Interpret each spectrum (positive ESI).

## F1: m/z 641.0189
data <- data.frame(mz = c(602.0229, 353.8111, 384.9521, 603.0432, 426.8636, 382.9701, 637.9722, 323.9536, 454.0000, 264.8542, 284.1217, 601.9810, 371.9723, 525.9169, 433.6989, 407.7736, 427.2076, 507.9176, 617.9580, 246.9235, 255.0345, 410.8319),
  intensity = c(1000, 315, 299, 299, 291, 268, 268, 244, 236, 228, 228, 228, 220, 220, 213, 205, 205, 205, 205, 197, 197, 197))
Likely inorganic or metal-containing ion. Estimated probability 0.65. Observed at 2.0 min.

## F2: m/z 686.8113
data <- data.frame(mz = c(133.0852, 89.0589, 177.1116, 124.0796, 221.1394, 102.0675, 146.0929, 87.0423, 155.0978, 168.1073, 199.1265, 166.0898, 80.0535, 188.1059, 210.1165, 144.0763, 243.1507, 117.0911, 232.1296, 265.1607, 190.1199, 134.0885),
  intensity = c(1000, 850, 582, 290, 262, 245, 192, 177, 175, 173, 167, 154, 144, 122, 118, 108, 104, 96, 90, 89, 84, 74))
Low-mass fragments fit 144.0763 C5H10N3O2+, 117.0911 C6H13O2+, 89.0589 C4H9O2+. Observed at 4.3 min.

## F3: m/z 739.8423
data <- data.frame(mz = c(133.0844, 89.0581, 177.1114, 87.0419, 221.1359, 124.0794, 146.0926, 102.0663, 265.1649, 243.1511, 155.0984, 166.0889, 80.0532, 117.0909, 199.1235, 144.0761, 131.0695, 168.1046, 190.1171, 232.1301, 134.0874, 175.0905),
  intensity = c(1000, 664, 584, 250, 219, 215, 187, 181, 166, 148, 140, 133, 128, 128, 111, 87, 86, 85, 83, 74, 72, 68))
Low-mass fragments fit 144.0761 C5H10N3O2+, 117.0909 C6H13O2+. Observed at 4.3 min.

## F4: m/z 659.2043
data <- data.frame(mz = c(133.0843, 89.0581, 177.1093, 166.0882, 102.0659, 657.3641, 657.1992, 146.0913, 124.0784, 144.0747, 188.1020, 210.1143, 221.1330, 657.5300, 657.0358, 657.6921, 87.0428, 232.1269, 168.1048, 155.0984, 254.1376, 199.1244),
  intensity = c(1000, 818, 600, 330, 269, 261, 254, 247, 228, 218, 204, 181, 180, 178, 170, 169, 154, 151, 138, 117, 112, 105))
Low-mass fragments fit 146.0913 C5H12N3O2+. Observed at 4.4 min.

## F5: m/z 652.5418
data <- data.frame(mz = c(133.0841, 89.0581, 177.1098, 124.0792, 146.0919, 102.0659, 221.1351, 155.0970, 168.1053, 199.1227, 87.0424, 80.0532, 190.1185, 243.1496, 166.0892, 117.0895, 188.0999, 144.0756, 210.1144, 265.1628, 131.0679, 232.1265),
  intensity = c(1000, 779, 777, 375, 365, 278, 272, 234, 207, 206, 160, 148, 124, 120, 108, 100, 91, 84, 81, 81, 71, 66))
Low-mass fragments fit 146.0919 C5H12N3O2+, 144.0756 C5H10N3O2+, 102.0659 C3H8N3O+. Observed at 4.4 min.

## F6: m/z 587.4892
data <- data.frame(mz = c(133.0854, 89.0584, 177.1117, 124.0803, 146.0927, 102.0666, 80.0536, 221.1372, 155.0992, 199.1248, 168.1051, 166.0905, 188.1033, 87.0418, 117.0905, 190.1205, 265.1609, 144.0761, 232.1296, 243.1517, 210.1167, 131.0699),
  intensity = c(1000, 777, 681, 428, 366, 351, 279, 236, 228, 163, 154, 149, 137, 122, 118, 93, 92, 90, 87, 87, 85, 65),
  ion = c(NA, NA, NA, NA, NA, NA, NA, NA, NA, NA, NA, NA, NA, NA, "C6H13O2+", NA, NA, NA, NA, NA, NA, "C6H11O3+"))
Ion formula probably C34H67O7+. Estimated probability 0.56. Observed at 4.4 min.
Ranked candidates: C=CCCCCCCCCCOCCOCCOCCOCCOCCOCCOCCCCCCCCCC=C as [M+H]+ (0.15) | CCCCCCCCCCCCCCCCCCOCCOCCOCCOCCOCCOCCOCCOCCO as [M+H-2H2O]+ (0.06) | not listed (0.79)

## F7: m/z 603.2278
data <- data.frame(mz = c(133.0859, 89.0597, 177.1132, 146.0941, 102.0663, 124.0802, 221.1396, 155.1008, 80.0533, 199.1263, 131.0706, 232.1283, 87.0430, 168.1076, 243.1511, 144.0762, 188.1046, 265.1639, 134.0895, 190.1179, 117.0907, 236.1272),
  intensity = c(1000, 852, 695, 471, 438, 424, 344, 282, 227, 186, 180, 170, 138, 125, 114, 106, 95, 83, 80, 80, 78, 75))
Low-mass fragments fit 144.0762 C5H10N3O2+, 133.0859 C6H13O3+, 131.0706 C6H11O3+, 117.0907 C6H13O2+, 89.0597 C4H9O2+, 87.0430 C4H7O2+. Observed at 4.4 min.

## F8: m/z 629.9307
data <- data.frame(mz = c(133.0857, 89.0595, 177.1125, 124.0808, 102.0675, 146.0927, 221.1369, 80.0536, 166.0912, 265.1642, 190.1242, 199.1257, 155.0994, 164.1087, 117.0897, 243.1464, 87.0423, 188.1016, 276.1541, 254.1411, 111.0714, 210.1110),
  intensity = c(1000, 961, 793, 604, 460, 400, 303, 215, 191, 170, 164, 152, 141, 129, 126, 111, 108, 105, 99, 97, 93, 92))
Low-mass fragments fit 133.0857 C6H13O3+, 89.0595 C4H9O2+. Observed at 4.4 min.

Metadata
Species: Homo sapiens
Acquired on: impact
Method: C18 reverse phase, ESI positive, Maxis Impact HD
Material: feces
Time: day 6
Extract: ethanol-water (9:1)
Clinical group: healthy
Data set: Malawi Legume Study
Keywords: Stool, metabolomics
Repository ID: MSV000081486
